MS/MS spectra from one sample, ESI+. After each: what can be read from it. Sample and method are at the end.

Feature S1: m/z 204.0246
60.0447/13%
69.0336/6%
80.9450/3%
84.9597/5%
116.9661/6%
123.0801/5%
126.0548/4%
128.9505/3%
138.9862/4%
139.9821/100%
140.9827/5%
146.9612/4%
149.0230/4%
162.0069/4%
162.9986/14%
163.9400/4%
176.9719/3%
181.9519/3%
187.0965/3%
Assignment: No annotation. Elutes at 0.8 min.

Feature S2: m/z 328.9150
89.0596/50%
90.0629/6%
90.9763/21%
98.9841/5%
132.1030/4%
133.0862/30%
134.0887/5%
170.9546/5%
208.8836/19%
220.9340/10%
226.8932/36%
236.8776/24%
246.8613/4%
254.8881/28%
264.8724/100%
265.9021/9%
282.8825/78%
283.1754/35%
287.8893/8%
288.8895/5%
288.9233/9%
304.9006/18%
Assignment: Likely inorganic or metal-containing ion. Elutes at 2.9 min.

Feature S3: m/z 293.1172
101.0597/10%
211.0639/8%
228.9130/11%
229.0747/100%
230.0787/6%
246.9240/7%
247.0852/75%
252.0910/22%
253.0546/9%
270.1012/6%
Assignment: Composition C19H17O3+; not identified further. This scan alone may not settle the call. Much of the strong signal is not assigned to this ion. Elutes at 3.7 min.

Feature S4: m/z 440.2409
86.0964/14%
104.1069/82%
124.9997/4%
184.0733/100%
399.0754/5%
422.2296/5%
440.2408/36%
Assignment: A weak lead: PC 11:0, C19H38NO8P, [M+H]+. Elutes at 3.8 min.
Peak assignments: 440.2408 C19H39NO8P+ precursor; 422.2296 C19H37NO7P+ (H2O lost); 184.0733 C5H15NO4P+; 124.9997 C2H6O4P+; 104.1069 C5H14NO+; 86.0964 C5H12N+

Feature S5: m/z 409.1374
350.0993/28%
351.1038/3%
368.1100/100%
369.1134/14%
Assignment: Candidate ion formulas, none certain: C20H20F3N2O4+ (score 0.19, explains 75%). Elutes at 3.9 min.

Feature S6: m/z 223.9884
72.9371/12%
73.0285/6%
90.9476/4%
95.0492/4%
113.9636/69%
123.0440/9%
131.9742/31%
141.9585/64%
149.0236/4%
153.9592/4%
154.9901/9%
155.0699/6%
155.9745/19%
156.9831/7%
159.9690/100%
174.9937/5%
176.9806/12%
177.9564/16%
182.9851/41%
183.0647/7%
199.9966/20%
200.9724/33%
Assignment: Likely inorganic or metal-containing ion. Elutes at 4.4 min.

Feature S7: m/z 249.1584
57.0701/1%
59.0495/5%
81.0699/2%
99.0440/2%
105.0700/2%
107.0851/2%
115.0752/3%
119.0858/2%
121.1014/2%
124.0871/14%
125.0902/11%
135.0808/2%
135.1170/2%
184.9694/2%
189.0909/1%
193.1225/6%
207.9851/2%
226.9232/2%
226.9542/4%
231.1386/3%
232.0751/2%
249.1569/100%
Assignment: Small ions: 135.1170 C10H15+, 135.0808 C9H11O+, 121.1014 C9H13+, 119.0858 C9H11+, 115.0752 C6H11O2+, 107.0851 C8H11+, 105.0700 C8H9+, 99.0440 C5H7O2+, 81.0699 C6H9+, 59.0495 C3H7O+, 57.0701 C4H9+. Elutes at 4.5 min.

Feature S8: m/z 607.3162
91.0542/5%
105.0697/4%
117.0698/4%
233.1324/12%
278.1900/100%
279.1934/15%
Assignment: Candidate ion formulas, none certain: C30H47N4O7S+ (score 0.16, explains 100%). Elutes at 4.6 min.

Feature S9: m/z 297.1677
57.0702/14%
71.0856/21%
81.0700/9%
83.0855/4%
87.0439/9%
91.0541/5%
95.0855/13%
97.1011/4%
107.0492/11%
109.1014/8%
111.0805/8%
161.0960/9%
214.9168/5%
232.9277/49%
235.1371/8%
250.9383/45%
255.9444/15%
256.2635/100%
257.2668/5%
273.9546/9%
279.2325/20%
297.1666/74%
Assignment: Tentative composition C14H26NaO5+. This ion alone may not settle the call. Much of the strong signal is not assigned to this ion. Elutes at 4.7 min.

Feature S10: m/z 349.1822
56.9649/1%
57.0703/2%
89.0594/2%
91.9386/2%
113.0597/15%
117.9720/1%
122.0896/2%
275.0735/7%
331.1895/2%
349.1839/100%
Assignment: Small ions: 113.0597 C6H9O2+, 89.0594 C4H9O2+, 57.0703 C4H9+. Elutes at 4.8 min.

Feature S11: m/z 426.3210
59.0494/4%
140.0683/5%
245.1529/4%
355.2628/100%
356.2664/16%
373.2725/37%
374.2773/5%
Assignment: Tentatively cholic acid, CC(CCC(=O)O)C1CCC2C3C(O)CC4CC(O)CCC4(C)C3CC(O)C12C (C24H40O5, [M+NH4]+). Elutes at 5.2 min.
Peak assignments: 373.2725 C24H37O3+ (2 H2O + NH3 lost); 355.2628 C24H35O2+ (H9NO3 lost)
Possible structures for C24H40O5 [M+NH4]+ (probability): 62% cholic acid, CC(CCC(=O)O)C1CCC2C3C(O)CC4CC(O)CCC4(C)C3CC(O)C12C; 4% avicholic acid, CC(CCC(=O)O)C1C(O)CC2C3C(O)CC4CC(O)CCC4(C)C3CCC21C; 34% other

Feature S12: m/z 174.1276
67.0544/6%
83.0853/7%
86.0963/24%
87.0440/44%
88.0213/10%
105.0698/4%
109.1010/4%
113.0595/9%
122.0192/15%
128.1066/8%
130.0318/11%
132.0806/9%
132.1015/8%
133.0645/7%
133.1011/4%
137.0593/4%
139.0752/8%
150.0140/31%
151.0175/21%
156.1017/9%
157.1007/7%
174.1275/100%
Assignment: Tentative composition C12H16N+. This scan alone may not settle the call. Elutes at 5.6 min.

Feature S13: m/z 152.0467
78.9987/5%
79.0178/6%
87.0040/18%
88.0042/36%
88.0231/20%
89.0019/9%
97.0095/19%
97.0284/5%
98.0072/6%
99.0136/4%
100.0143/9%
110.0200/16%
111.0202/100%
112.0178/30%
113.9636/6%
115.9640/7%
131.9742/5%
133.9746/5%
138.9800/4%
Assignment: Small ions: 97.0284 C5H5O2+, 79.0178 C5H3O+. Elutes at 5.6 min.

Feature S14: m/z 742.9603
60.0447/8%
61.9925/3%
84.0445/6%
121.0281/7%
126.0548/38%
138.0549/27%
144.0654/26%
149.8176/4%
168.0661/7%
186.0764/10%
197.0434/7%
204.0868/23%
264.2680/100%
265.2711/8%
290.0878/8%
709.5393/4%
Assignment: Small ions: 144.0654 C6H10NO3+, 138.0549 C7H8NO2+, 126.0548 C6H8NO2+, 84.0445 C4H6NO+, 60.0447 C2H6NO+. Elutes at 5.9 min.

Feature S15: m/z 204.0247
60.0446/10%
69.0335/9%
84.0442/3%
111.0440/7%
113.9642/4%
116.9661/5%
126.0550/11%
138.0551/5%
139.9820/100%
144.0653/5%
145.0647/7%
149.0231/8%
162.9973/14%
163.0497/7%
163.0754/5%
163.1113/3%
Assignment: Small ions: 111.0440 C6H7O2+. Elutes at 6.0 min.

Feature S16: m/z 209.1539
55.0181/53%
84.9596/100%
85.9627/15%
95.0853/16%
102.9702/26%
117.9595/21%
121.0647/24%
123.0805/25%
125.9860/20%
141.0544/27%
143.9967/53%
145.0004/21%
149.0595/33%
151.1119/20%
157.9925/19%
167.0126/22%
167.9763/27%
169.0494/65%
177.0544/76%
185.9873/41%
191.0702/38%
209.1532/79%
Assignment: Likely formula C13H20O2 ([M+H]+, ion C13H21O2+). Much of the strong signal is not assigned to this ion. Elutes at 6.2 min.

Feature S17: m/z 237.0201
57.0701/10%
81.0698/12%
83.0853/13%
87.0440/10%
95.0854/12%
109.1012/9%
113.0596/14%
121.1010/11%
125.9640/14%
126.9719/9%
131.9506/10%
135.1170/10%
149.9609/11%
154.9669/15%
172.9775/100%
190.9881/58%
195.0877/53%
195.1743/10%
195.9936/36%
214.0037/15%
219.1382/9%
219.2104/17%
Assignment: Likely inorganic or metal-containing ion. Elutes at 6.7 min.

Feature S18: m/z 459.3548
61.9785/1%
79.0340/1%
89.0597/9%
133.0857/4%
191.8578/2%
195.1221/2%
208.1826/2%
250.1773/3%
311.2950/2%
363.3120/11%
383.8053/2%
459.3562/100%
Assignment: Small ions: 133.0857 C6H13O3+, 89.0597 C4H9O2+. Elutes at 6.9 min.

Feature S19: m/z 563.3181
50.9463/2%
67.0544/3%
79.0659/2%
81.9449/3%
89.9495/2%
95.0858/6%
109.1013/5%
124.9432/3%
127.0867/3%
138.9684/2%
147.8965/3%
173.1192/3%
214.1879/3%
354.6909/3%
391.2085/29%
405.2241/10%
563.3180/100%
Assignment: Small ions: 127.0867 C6H11N2O+, 109.1013 C8H13+, 95.0858 C7H11+, 67.0544 C5H7+. Elutes at 6.9 min.

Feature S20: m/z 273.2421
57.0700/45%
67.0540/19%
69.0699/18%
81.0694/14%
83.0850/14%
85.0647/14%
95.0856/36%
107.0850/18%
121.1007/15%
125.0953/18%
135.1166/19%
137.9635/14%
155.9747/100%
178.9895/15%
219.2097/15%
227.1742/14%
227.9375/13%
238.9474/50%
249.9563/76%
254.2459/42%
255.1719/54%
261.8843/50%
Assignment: Likely formula C16H32O3 ([M+H]+, ion C16H33O3+). Elutes at 7.0 min.

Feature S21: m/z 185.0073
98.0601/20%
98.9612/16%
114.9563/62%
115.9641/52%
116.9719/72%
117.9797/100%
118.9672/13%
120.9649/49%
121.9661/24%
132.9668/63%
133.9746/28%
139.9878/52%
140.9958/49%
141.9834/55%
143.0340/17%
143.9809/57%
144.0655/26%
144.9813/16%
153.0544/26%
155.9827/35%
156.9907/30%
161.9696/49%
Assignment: Likely inorganic or metal-containing ion. Elutes at 7.8 min.

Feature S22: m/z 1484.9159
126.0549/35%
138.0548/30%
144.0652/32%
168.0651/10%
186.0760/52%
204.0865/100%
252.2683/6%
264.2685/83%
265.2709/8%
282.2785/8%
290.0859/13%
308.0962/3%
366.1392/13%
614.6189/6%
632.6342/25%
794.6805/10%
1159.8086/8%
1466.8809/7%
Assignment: Tentatively CCCCCCCCCCCCCC=CC(O)C(COC1OC(CO)C(OC2OC(CO)C(OC3OC(CO)C(O)C(O)C3NC(C)=O)C(OC3(C(=O)O)CC(O)C(NC(=O)CO)C(C(O)C(O)CO)O3)C2O)C(O)C1O)NC(=O)CCCCCCCCCCCCCCCCCCCCCCC or a related isomer (C73H133N3O27, [M+H]+). Likely class: Sphingolipids. Elutes at 7.9 min.
Peak assignments: 1159.8086 C63H115O18+; 366.1392 C14H24NO10+; 282.2785 C18H36NO+; 264.2685 C18H34N+; 252.2683 C17H34N+; 204.0865 C8H14NO5+; 186.0760 C8H12NO4+; 168.0651 C8H10NO3+; 144.0652 C6H10NO3+; 138.0548 C7H8NO2+; 126.0549 C6H8NO2+
Possible structures for C73H133N3O27 [M+H]+ (probability): 56% CCCCCCCCCCCCCC=CC(O)C(COC1OC(CO)C(OC2OC(CO)C(OC3OC(CO)C(O)C(O)C3NC(C)=O)C(OC3(C(=O)O)CC(O)C(NC(=O)CO)C(C(O)C(O)CO)O3)C2O)C(O)C1O)NC(=O)CCCCCCCCCCCCCCCCCCCCCCC; 44% other

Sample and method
Acquired on: Q Exactive
Method: C18 positive ESI Q Exactive Plus
Run type: blank
Title: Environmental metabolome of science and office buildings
Tags: built environment
